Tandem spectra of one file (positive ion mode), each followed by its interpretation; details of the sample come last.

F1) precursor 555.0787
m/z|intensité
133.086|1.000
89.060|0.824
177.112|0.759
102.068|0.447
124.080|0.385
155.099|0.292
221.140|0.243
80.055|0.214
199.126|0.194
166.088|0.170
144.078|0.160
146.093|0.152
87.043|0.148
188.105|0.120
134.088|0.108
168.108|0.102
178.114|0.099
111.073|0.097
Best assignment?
Small ions: 89.060 C4H9O2+, 87.043 C4H7O2+. No formula scored well. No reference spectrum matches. RT 239 s.

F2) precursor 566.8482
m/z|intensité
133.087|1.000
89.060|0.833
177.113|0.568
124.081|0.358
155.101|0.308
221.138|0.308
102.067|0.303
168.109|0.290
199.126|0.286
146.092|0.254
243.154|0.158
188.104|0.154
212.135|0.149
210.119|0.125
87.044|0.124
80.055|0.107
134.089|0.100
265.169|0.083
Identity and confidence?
Small ions: 146.092 C5H12N3O2+, 133.087 C6H13O3+, 89.060 C4H9O2+, 87.044 C4H7O2+. No formula scored well. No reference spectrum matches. RT 241 s.

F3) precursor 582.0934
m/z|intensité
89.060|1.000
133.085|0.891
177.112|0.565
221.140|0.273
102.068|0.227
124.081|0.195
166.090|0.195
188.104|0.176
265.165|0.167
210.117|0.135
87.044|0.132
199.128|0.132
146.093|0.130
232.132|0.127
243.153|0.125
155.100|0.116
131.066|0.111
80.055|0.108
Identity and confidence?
Small ions: 89.060 C4H9O2+, 87.044 C4H7O2+. No formula scored well. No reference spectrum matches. RT 241 s.

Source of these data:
Organism or sample type: Homo sapiens
Mass spectrometer: impact
Study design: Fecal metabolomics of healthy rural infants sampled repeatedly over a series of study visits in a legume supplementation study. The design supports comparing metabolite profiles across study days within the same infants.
Clinical group: healthy
Extract: ethanol-water (9:1)
Method: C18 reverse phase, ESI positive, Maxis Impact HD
Material: feces
Time: day 2
Data set: Malawi Legume Study
